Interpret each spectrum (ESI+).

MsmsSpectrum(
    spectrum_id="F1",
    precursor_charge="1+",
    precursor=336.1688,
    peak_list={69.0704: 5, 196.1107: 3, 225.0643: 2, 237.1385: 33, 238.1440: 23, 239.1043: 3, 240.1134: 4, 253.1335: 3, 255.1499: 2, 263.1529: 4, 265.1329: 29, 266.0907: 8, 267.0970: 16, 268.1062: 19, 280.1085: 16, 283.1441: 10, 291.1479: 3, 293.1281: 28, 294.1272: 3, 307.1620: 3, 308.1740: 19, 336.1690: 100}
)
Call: C20H22N3O2+; most likely C20H21N3O2 as [M+H]+. No structure assigned. Estimated probability 0.78. RT 9.3 min.
Possible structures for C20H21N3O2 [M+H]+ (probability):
- C=CC(C)(C)c1[nH]c2ccccc2c1C=c1[nH]c(=O)c(=CC)[nH]c1=O (0.21)
- other (0.79)
Assigned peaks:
- 336.1690 = C20H22N3O2+ (precursor)
- 308.1740 = C19H22N3O+ loss of CO
- 293.1281 = C18H17N2O2+ loss of C2H5N
- 291.1479 = C19H19N2O+ loss of CH3NO
- 283.1441 = C17H19N2O2+ loss of C3H3N
- 280.1085 = C16H14N3O2+ loss of C4H8
- 266.0907 = C15H12N3O2+ loss of C5H10
- 265.1329 = C17H17N2O+ loss of C3H5NO
- 263.1529 = C18H19N2+ loss of C2H3NO2
- 255.1499 = C16H19N2O+ loss of C4H3NO
- 253.1335 = C16H17N2O+ loss of C4H5NO
- 240.1134 = C14H14N3O+ loss of C6H8O
- 237.1385 = C16H17N2+ loss of C4H5NO2
- 69.0704 = C5H9+

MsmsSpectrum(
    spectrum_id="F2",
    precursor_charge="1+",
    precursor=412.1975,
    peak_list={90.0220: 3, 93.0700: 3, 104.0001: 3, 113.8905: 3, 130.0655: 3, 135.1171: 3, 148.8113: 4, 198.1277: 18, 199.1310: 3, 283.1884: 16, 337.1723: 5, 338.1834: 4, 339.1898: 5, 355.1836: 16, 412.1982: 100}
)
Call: The ion is C24H27N3NaO2+. This ion alone may not settle the call. RT 9.3 min.

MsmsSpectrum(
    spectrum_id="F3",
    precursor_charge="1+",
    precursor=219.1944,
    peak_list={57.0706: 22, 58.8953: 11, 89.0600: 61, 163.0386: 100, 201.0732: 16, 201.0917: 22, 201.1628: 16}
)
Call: Ion formula probably C12H27O3+. RT 9.4 min.

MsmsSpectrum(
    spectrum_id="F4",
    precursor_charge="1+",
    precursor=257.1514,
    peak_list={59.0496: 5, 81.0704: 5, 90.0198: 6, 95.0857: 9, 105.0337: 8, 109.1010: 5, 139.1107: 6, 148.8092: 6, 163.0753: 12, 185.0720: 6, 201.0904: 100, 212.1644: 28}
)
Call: Ion formula probably C17H21O2+. A better scan would help confirm this. Estimated probability 0.82. RT 9.4 min.
Possible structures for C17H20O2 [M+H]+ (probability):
- 3-phenyladamantane-1-carboxylic acid, O=C(O)C12CC3CC(C1)CC(c1ccccc1)(C3)C2 (0.09)
- (1-phenyl-2-adamantyl) formate, O=COC1C2CC3CC(C2)CC1(c1ccccc1)C3 (0.04)
- other (0.87)
Assigned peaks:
- 201.0904 = C13H13O2+ loss of C4H8
- 163.0753 = C10H11O2+ loss of C7H10
- 139.1107 = C9H15O+
- 109.1010 = C8H13+
- 105.0337 = C7H5O+
- 95.0857 = C7H11+
- 81.0704 = C6H9+
- 59.0496 = C3H7O+

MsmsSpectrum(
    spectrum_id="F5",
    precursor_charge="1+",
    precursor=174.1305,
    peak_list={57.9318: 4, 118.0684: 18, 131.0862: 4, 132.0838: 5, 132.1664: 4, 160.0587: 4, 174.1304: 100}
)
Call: C9H20NS+; most likely C9H19NS as [M+H]+. No structure assigned. Estimated probability 0.86. RT 9.4 min.
Assigned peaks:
- 174.1304 = C9H20NS+ (precursor)
- 132.0838 = C6H14NS+ loss of C3H6
- 118.0684 = C5H12NS+ loss of C4H8

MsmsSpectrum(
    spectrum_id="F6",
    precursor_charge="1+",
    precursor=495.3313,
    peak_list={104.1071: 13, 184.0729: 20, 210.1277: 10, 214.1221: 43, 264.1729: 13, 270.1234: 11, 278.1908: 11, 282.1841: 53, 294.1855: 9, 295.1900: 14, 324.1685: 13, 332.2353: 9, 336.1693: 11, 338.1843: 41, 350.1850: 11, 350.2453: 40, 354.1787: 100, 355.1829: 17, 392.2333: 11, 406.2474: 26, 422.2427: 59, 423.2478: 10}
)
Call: The ion is C29H43N4O3+. Estimated probability 0.98. RT 9.4 min.
Assigned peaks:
- 422.2427 = C25H32N3O3+ loss of C4H11N
- 406.2474 = C25H32N3O2+ loss of C4H11NO
- 392.2333 = C24H30N3O2+
- 350.2453 = C19H32N3O3+
- 350.1850 = C21H24N3O2+
- 338.1843 = C20H24N3O2+
- 336.1693 = C20H22N3O2+
- 332.2353 = C24H30N+
- 295.1900 = C18H23N4+
- 294.1855 = C20H24NO+
- 282.1841 = C19H24NO+
- 278.1908 = C20H24N+
- 270.1234 = C15H16N3O2+
- 264.1729 = C16H24O3+•
- 214.1221 = C14H16NO+
- 210.1277 = C15H16N+
- 104.1071 = C5H14NO+

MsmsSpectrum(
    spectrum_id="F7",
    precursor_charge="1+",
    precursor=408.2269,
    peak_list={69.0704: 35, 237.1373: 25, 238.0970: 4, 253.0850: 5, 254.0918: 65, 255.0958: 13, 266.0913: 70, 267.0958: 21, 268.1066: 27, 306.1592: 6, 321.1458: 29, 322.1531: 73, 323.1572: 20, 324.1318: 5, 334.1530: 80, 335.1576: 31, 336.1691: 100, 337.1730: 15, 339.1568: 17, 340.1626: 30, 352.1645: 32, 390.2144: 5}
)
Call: Ion formula probably C24H30N3O3+. Estimated probability 0.59. RT 9.6 min.
Possible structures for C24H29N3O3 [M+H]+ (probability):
- Variecolorin M, C=CC(C)(C)c1[nH]c2c(CC=C(C)CO)cccc2c1C=C1NC(=O)C(C)NC1=O (0.18)
- other (0.82)
Assigned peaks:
- 352.1645 = C20H22N3O3+ loss of C4H8
- 339.1568 = C19H21N3O3+•
- 336.1691 = C20H22N3O2+ loss of C4H8O
- 334.1530 = C20H20N3O2+ loss of C4H10O
- 322.1531 = C19H20N3O2+ loss of C5H10O
- 321.1458 = C19H19N3O2+•
- 306.1592 = C19H20N3O+
- 268.1066 = C15H14N3O2+
- 266.0913 = C15H12N3O2+
- 254.0918 = C14H12N3O2+
- 253.0850 = C16H13O3+
- 238.0970 = C14H12N3O+
- 237.1373 = C16H17N2+
- 69.0704 = C5H9+

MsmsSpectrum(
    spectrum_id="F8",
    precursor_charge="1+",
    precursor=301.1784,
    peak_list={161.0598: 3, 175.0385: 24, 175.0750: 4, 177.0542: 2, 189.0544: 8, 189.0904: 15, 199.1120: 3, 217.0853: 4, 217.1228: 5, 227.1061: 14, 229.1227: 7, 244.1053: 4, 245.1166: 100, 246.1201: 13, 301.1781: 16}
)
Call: [M+H]+ of C19H24O3; a weak lead is CCCC=CC=Cc1c(O)cc(C=CC(C)C)c(O)c1C=O or something close to it. Estimated probability 0.62. RT 9.6 min.
Possible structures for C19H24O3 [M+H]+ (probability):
- CCCC=CC=Cc1c(O)cc(C=CC(C)C)c(O)c1C=O (0.33)
- other (0.67)
Assigned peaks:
- 301.1781 = C19H25O3+ (precursor)
- 245.1166 = C15H17O3+ loss of C4H8
- 229.1227 = C15H17O2+ loss of C4H8O
- 227.1061 = C15H15O2+ loss of C4H10O
- 217.1228 = C14H17O2+ loss of C5H8O
- 217.0853 = C13H13O3+ loss of C6H12
- 189.0904 = C12H13O2+
- 189.0544 = C11H9O3+
- 175.0750 = C11H11O2+
- 175.0385 = C10H7O3+

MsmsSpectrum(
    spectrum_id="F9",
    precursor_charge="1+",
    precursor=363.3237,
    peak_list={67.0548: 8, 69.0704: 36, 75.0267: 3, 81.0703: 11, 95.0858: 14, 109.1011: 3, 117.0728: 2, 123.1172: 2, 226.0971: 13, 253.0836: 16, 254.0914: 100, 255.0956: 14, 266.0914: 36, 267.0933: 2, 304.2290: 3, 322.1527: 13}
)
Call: Ion formula probably C24H43O2+. A better scan would help confirm this. Much of the strong signal is not assigned to this ion. RT 9.7 min.

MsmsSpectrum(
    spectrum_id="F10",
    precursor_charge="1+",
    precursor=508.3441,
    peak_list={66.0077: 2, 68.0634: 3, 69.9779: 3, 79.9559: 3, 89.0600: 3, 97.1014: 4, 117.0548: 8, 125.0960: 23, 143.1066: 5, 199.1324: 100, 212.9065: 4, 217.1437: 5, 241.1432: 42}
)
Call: Ranked ion formulas (unconfirmed): C29H50NO4S+, score 0.65; C25H50NO9+, score 0.15. Top candidate: [M+H]+ of C29H49NO4S. Under C29H50NO4S+: fragments: 241.1432 C13H21O4+, 217.1437 C11H21O4+, 199.1324 C11H19O3+, 143.1066 C8H15O2+, 125.0960 C8H13O+, 117.0548 C5H9O3+, 97.1014 C7H13+. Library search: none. RT 9.7 min.

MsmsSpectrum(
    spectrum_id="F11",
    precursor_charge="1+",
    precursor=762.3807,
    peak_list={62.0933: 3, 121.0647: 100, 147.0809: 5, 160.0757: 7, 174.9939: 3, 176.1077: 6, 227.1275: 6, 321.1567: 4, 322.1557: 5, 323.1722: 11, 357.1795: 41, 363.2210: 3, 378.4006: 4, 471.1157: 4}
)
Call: Ion formula probably C44H52N5O7+. Estimated probability 0.62. RT 9.7 min.
Assigned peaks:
- 357.1795 = C20H25N2O4+
- 323.1722 = C15H23N4O4+
- 322.1557 = C19H20N3O2+
- 227.1275 = C12H19O4+
- 176.1077 = C11H14NO+
- 160.0757 = C10H10NO+
- 147.0809 = C10H11O+
- 121.0647 = C8H9O+

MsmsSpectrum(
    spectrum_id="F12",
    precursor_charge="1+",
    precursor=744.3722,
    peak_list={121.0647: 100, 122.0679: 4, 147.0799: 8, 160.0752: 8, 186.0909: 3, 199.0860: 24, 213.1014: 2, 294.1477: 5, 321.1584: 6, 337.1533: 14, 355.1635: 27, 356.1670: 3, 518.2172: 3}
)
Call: Ion formula probably C44H50N5O6+. Estimated probability 0.66. RT 9.8 min.
Assigned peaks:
- 337.1533 = C20H21N2O3+
- 294.1477 = C19H20NO2+
- 199.0860 = C12H11N2O+
- 160.0752 = C10H10NO+
- 147.0799 = C10H11O+
- 121.0647 = C8H9O+

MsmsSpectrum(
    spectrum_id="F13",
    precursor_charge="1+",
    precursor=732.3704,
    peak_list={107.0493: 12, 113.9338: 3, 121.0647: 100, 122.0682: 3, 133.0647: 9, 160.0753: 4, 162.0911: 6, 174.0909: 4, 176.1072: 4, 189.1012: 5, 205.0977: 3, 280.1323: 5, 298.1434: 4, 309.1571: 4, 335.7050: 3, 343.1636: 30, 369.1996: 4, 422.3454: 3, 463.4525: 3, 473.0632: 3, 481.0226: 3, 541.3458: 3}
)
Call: By mass alone: 121.0647 C8H9O+, 107.0493 C7H7O+. No formula scored well. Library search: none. RT 9.8 min.

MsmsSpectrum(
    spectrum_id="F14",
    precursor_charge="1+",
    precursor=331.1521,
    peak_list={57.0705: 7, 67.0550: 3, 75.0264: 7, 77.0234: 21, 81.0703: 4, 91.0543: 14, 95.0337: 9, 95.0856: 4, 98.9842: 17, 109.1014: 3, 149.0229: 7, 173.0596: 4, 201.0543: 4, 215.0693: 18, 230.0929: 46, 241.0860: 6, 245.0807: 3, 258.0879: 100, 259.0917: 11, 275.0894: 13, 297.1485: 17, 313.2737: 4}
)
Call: Neutral losses: C4H8 to 275.0894. Ranked ion formulas (unconfirmed): C19H23O5+, score 0.72. Under C19H23O5+: assigned ions: 241.0860 C15H13O3+, 215.0693 C13H11O3+, 149.0229 C8H5O3+, 95.0337 C2H7O4+, 91.0543 C7H7+, 77.0234 C2H5O3+, 57.0705 C4H9+. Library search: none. RT 9.8 min.

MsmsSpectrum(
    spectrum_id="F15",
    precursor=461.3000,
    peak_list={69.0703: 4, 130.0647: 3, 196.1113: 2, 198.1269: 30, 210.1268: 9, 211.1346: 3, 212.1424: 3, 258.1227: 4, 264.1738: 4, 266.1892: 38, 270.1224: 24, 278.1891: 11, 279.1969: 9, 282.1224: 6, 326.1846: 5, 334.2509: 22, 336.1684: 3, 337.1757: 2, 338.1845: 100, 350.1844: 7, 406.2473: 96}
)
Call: No formula scored well. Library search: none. RT 9.8 min.

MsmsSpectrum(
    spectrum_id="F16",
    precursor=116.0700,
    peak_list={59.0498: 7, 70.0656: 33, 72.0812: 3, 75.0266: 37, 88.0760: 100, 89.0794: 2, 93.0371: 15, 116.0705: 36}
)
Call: C5H10NO2+; most likely C5H9NO2 as [M+H]+. No structure assigned. Estimated probability 0.86. RT 9.8 min.
Assigned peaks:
- 116.0705 = C5H10NO2+ (precursor)
- 88.0760 = C4H10NO+ loss of CO
- 70.0656 = C4H8N+ loss of CH2O2
- 59.0498 = C3H7O+ loss of C2H3NO

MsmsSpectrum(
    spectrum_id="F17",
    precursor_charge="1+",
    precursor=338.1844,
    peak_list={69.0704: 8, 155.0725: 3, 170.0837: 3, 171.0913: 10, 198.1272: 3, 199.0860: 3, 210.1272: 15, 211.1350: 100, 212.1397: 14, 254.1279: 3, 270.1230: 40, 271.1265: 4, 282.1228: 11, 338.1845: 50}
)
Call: C20H24N3O2+; most likely C20H23N3O2 as [M+H]+. No structure assigned. Estimated probability 0.82. RT 9.8 min.
Assigned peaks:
- 338.1845 = C20H24N3O2+ (precursor)
- 282.1228 = C16H16N3O2+ loss of C4H8
- 270.1230 = C15H16N3O2+ loss of C5H8
- 211.1350 = C15H17N+•
- 210.1272 = C15H16N+
- 171.0913 = C11H11N2+
- 69.0704 = C5H9+

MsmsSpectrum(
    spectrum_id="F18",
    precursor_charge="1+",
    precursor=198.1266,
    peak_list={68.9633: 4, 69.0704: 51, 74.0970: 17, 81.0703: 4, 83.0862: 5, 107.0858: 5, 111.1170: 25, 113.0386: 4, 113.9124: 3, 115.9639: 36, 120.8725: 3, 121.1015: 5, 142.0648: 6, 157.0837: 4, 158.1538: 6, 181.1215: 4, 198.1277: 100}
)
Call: Neutral losses: C4H8 to 142.0648. By mass alone: 142.0648 C10H8N+, 121.1015 C9H13+, 113.0386 C9H5+, 107.0858 C8H11+, 83.0862 C6H11+, 81.0703 C6H9+, 74.0970 C4H12N+, 69.0704 C5H9+. No formula scored well. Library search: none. RT 9.9 min.

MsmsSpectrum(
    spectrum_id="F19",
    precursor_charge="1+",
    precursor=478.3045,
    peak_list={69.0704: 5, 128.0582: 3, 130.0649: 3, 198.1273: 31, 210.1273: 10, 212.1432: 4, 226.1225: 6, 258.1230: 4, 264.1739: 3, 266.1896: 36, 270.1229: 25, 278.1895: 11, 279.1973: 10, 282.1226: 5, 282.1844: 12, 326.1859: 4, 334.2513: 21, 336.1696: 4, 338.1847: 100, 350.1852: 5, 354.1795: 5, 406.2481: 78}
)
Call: [M+H]+ of C29H39N3O3; a weak lead is 29-hydroxyechinulin, C=CC(C)(C)c1[nH]c2c(CC=C(C)CO)cc(CC=C(C)C)cc2c1CC1NC(=O)C(C)NC1=O or something close to it. Estimated probability 0.51. RT 9.9 min.
Assigned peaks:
- 406.2481 = C25H32N3O2+ loss of C4H8O
- 354.1795 = C20H24N3O3+
- 350.1852 = C21H24N3O2+
- 338.1847 = C20H24N3O2+
- 334.2513 = C24H32N+
- 326.1859 = C19H24N3O2+
- 282.1844 = C19H24NO+
- 282.1226 = C16H16N3O2+
- 279.1973 = C20H25N+•
- 278.1895 = C20H24N+
- 270.1229 = C15H16N3O2+
- 266.1896 = C19H24N+
- 226.1225 = C15H16NO+
- 212.1432 = C15H18N+
- 210.1273 = C15H16N+
- 198.1273 = C14H16N+
- 69.0704 = C5H9+

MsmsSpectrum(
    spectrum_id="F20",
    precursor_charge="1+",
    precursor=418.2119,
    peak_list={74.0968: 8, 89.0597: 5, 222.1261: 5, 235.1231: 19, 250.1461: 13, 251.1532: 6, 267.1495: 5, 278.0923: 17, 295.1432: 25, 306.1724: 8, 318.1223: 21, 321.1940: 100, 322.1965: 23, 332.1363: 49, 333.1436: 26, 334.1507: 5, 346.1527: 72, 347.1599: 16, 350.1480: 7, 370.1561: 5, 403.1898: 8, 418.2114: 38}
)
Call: By mass alone: 89.0597 C4H9O2+, 74.0968 C4H12N+. No formula scored well. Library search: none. RT 10.0 min.

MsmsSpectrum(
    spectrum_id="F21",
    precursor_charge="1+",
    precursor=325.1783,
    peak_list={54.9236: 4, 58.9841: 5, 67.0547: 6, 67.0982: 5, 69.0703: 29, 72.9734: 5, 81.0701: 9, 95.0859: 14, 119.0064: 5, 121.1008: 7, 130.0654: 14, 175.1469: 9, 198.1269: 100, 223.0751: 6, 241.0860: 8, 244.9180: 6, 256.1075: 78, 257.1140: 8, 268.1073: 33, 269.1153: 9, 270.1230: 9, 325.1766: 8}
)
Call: The ion is C21H25O3+. This ion alone may not settle the call. RT 10.0 min.

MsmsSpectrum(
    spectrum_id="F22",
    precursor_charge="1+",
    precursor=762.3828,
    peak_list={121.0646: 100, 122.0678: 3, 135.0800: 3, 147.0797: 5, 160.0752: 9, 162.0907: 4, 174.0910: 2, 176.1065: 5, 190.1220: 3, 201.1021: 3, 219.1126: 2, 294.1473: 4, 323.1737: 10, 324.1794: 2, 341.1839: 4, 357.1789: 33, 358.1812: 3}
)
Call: Ion formula probably C44H52N5O7+. Estimated probability 0.62. RT 10.0 min.
Assigned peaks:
- 176.1065 = C11H14NO+
- 160.0752 = C10H10NO+
- 147.0797 = C10H11O+
- 121.0646 = C8H9O+

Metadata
The study covers: Bacteria, Fungi
Acquired on: Q Exactive Plus
Study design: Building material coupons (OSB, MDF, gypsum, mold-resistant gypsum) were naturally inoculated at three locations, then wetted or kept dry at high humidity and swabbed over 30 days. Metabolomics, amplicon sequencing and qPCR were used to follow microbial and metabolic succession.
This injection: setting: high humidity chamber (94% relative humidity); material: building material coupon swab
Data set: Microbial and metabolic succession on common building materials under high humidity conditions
Keywords: metabolomics, built environment
